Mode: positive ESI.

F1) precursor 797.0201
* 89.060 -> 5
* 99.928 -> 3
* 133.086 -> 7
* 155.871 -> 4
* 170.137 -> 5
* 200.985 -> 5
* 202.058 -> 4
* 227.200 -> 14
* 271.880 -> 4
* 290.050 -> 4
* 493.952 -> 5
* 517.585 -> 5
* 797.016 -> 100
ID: Low-mass fragments fit 89.060 C4H9O2+. Commonly read as 89.060 (polyethylene glycol unit), though other structures fit. tR 288 s. Collision energy 35.

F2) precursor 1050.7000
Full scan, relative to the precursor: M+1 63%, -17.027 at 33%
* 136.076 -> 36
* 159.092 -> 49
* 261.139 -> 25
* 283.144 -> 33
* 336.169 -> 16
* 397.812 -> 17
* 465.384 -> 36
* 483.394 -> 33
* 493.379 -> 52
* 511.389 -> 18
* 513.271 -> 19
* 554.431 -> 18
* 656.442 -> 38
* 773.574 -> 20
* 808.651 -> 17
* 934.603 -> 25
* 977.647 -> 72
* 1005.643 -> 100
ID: Losses from the precursor: C2H7N to 1005.643. Low-mass fragments fit 159.092 C10H11N2+, 136.076 C8H10NO+. Commonly read as 159.092 (tryptophan immonium), 136.076 (tyrosine immonium), though other structures fit. tR 285 s. Collision energy 35.

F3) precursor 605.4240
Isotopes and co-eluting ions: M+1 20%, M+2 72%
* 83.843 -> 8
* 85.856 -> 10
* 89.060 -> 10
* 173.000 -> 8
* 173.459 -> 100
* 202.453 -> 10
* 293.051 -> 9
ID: Ion formula probably C30H62NaO10+. Much of the strong signal is not assigned to this ion. tR 287 s. Collision energy 35.

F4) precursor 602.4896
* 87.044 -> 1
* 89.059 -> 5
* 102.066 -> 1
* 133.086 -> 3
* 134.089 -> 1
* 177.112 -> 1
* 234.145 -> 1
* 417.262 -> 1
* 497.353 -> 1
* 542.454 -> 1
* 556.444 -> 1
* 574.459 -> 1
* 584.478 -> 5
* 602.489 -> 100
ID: Likely formula C36H63N3O4 ([M+H]+, ion C36H64N3O4+). The spectrum may be mixed. tR 286 s. Collision energy 35.
Assigned peaks: 602.489 precursor; 584.478 C36H62N3O3+ (H2O lost); 574.459 C34H60N3O4+ (C2H4 lost); 234.145 C9H20N3O4+; 102.066 C3H8N3O+; 87.044 C4H7O2+

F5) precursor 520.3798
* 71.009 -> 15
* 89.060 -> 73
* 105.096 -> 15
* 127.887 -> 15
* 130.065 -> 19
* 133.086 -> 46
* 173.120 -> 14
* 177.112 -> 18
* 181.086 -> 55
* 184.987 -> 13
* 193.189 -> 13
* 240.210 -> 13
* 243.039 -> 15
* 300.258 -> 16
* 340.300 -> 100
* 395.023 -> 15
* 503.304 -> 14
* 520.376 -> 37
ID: Low-mass fragments fit 130.065 C9H8N+, 89.060 C4H9O2+. Commonly read as 130.065 (indole methylene), 89.060 (polyethylene glycol unit), though other structures fit. tR 276 s. Collision energy 35.

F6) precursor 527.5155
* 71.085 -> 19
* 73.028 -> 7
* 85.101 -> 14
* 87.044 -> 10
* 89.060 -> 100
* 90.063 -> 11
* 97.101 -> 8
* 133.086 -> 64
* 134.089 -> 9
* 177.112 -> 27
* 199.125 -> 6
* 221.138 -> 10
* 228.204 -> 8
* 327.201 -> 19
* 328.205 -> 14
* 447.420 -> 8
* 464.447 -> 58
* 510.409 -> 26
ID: Low-mass fragments fit 97.101 C7H13+, 89.060 C4H9O2+, 87.044 C4H7O2+, 85.101 C6H13+, 73.028 C3H5O2+, 71.085 C5H11+. Commonly read as 89.060 (polyethylene glycol unit), though other structures fit. The spectrum may be mixed. tR 295 s. Collision energy 35.

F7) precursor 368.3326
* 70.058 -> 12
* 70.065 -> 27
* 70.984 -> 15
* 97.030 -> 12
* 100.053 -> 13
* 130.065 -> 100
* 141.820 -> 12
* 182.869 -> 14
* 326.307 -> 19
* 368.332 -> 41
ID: Low-mass fragments fit 130.065 C9H8N+, 70.065 C4H8N+. Commonly read as 130.065 (indole methylene), 70.065 (proline immonium), though other structures fit. Ranked ion formulas (unconfirmed): C26H42N+ (37% of fragment height). tR 267 s. Collision energy 35.

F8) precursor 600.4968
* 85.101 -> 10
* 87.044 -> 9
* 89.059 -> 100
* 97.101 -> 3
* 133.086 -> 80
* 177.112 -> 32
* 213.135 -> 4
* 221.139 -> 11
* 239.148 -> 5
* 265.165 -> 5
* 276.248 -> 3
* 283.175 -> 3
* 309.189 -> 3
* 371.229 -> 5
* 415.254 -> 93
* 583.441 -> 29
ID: Tentatively the lipid Cer 36:3;O3 (C36H67NO4, [M+Na]+). tR 288 s. Collision energy 35.
Assigned peaks: 87.044 C4H7O2+; 85.101 C6H13+

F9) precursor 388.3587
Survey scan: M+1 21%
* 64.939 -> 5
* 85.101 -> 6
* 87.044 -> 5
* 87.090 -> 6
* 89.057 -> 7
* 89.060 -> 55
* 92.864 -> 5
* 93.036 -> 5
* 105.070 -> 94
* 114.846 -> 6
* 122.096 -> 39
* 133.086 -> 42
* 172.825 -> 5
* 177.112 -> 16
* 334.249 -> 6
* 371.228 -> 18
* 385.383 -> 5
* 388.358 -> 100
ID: Low-mass fragments fit 122.096 C8H12N+, 105.070 C8H9+, 89.060 C4H9O2+, 87.044 C4H7O2+, 85.101 C6H13+. Commonly read as 89.060 (polyethylene glycol unit), though other structures fit. tR 279 s. Collision energy 35.

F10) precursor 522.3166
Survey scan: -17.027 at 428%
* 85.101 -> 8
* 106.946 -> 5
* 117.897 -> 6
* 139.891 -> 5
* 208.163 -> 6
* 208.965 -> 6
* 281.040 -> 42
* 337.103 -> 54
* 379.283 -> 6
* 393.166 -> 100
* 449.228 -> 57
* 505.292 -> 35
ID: Ranked ion formulas (unconfirmed): C27H44N3O7+ (78% of fragment height). Assuming C27H44N3O7+: assigned ions: 505.292 C27H41N2O7+, 449.228 C23H33N2O7+, 393.166 C19H25N2O7+, 379.283 C23H39O4+, 337.103 C15H17N2O7+, 281.040 C11H9N2O7+, 85.101 C6H13+. tR 274 s. Collision energy 35.

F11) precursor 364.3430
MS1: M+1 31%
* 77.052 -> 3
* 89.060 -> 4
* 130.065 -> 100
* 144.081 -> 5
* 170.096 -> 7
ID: Low-mass fragments fit 144.081 C10H10N+, 130.065 C9H8N+. Commonly read as 130.065 (indole methylene), though other structures fit. tR 269 s. Collision energy 35.

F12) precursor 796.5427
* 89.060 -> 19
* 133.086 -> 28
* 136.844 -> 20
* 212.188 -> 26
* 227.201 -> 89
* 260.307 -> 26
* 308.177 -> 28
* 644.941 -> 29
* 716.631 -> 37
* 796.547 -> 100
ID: Low-mass fragments fit 89.060 C4H9O2+. Commonly read as 89.060 (polyethylene glycol unit), though other structures fit. tR 281 s. Collision energy 35.

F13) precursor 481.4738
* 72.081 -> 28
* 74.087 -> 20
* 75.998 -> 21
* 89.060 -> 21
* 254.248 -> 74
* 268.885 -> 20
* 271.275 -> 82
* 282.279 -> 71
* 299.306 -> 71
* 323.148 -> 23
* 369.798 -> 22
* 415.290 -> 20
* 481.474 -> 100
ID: Ranked ion formulas (unconfirmed): C30H61N2O2+ (62% of fragment height). The first would be C30H60N2O2 as [M+H]+. Assuming C30H61N2O2+: main product ions: 299.306 C18H39N2O+, 282.279 C18H36NO+, 271.275 C16H35N2O+, 254.248 C16H32NO+, 72.081 C4H10N+. The spectrum may be mixed. tR 271 s. Collision energy 35.

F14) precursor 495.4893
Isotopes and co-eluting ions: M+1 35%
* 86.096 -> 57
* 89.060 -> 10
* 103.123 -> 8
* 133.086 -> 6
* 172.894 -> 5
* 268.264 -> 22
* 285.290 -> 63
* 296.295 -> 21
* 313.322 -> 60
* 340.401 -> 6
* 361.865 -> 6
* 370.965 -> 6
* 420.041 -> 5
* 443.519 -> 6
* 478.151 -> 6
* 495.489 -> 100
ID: Ranked ion formulas (unconfirmed): C31H63N2O2+ (67% of fragment height). The first would be C31H62N2O2 as [M+H]+. Assuming C31H63N2O2+: assigned ions: 313.322 C19H41N2O+, 296.295 C19H38NO+, 285.290 C17H37N2O+, 268.264 C17H34NO+, 103.123 C5H15N2+, 86.096 C5H12N+. tR 272 s. Collision energy 35.

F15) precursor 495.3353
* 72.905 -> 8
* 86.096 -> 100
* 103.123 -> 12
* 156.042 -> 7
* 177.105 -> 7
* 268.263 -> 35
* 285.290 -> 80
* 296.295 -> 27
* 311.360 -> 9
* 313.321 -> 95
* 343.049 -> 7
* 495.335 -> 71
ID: Low-mass fragments fit 103.123 C5H15N2+, 86.096 C5H12N+. Commonly read as 86.096 (leucine or isoleucine immonium), though other structures fit. Ranked ion formulas (unconfirmed): C27H48N2O4P+ (80% of fragment height). The spectrum may be mixed. tR 270 s. Collision energy 35.

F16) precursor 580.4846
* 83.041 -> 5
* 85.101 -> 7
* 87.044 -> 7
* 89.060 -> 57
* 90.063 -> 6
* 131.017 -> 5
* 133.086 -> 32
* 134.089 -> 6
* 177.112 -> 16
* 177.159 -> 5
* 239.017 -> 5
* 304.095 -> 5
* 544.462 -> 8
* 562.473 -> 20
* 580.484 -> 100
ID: Ion formula probably C35H64NO5+. What was isolated is the M+2 isotope of that ion. The spectrum may be mixed. tR 276 s. Collision energy 35.

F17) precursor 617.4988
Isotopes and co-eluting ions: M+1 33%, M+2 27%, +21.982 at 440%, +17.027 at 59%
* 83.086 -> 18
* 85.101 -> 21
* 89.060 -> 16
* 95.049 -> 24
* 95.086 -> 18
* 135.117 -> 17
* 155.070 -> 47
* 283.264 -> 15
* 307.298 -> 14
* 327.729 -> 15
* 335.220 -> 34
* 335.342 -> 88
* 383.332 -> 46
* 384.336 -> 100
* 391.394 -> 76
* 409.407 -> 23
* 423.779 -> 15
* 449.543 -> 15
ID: Low-mass fragments fit 155.070 C8H11O3+, 135.117 C10H15+, 95.086 C7H11+, 95.049 C6H7O+, 89.060 C4H9O2+, 85.101 C6H13+, 83.086 C6H11+. Commonly read as 89.060 (polyethylene glycol unit), though other structures fit. tR 289 s. Collision energy 35.

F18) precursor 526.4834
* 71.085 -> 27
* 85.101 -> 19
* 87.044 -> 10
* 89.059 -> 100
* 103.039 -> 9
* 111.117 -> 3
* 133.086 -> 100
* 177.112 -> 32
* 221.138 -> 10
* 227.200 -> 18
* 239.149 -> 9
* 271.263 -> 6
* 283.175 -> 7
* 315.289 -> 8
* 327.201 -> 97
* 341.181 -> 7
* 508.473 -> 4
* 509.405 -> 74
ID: Low-mass fragments fit 103.039 C4H7O3+, 89.059 C4H9O2+, 87.044 C4H7O2+, 85.101 C6H13+, 71.085 C5H11+. Commonly read as 89.059 (polyethylene glycol unit), though other structures fit. The spectrum may be mixed. tR 280 s. Collision energy 35.

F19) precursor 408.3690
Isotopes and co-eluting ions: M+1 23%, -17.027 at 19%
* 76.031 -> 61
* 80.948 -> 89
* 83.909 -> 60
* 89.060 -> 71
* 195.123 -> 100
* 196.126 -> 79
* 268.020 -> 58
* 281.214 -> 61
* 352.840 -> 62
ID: Ion formula probably C22H50NO5+. This spectrum alone may not be enough to confirm it. Much of the strong signal is not assigned to this ion. tR 267 s. Collision energy 35.

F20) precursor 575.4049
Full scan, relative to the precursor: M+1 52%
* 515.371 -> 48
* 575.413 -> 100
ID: Ranked ion formulas (unconfirmed): C33H55N2O6+ (64% of fragment height). tR 288 s. Collision energy 35.

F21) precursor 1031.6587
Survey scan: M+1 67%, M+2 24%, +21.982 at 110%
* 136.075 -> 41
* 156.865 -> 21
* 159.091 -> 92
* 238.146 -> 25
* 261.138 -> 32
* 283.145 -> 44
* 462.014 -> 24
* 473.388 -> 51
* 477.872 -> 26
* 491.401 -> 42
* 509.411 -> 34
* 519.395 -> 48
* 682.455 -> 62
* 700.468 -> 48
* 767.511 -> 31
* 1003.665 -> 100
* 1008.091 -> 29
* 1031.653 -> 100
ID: Low-mass fragments fit 159.091 C10H11N2+, 136.075 C8H10NO+. Commonly read as 159.091 (tryptophan immonium), 136.075 (tyrosine immonium), though other structures fit. tR 286 s. Collision energy 35.

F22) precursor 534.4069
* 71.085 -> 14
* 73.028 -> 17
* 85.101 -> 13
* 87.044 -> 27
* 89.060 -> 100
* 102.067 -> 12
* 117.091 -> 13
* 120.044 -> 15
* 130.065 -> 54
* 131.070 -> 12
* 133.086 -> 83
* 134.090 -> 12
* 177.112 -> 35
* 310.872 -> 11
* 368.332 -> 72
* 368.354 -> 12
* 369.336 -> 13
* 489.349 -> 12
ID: Low-mass fragments fit 130.065 C9H8N+, 117.091 C6H13O2+, 89.060 C4H9O2+, 87.044 C4H7O2+, 85.101 C6H13+, 73.028 C3H5O2+, 71.085 C5H11+. Commonly read as 130.065 (indole methylene), 89.060 (polyethylene glycol unit), though other structures fit. The spectrum may be mixed. tR 270 s. Collision energy 35.

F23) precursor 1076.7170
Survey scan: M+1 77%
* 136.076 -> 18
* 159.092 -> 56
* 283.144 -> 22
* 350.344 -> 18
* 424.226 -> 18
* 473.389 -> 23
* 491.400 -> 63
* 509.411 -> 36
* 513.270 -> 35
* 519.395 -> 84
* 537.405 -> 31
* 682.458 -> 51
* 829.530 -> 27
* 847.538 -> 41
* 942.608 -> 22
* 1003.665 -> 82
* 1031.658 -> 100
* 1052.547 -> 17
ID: Losses from the precursor: C2H7N to 1031.658. Low-mass fragments fit 159.092 C10H11N2+, 136.076 C8H10NO+. Commonly read as 159.092 (tryptophan immonium), 136.076 (tyrosine immonium), though other structures fit. tR 284 s. Collision energy 35.

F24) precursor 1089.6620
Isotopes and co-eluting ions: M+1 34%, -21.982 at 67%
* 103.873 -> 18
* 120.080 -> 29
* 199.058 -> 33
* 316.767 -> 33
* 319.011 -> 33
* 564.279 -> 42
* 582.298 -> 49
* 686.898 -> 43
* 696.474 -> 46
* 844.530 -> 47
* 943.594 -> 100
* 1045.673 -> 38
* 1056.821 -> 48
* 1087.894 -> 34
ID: Losses from the precursor: CO2 to 1045.673. Low-mass fragments fit 120.080 C8H10N+. Commonly read as 120.080 (phenylalanine immonium), though other structures fit. tR 294 s. Collision energy 35.

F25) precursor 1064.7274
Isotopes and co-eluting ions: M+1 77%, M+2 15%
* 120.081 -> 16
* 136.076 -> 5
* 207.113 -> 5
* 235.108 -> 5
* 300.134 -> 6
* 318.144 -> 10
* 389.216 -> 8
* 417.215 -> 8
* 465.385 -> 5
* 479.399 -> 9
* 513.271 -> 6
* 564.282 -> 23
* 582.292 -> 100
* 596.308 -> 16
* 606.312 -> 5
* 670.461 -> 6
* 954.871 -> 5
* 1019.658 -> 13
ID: Low-mass fragments fit 136.076 C8H10NO+, 120.081 C8H10N+. Commonly read as 120.081 (phenylalanine immonium), though other structures fit. tR 285 s. Collision energy 35.

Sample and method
Source: Homo sapiens
Mass spectrometer: Obitrap ID-X Tribrid
This injection: decomposition stage: Skeletonised; method: reversed-phase C18, positive ESI, lipidomics; clinical group: deceased body donor; time: 834 days post-mortem; material: tibial bone
Dataset: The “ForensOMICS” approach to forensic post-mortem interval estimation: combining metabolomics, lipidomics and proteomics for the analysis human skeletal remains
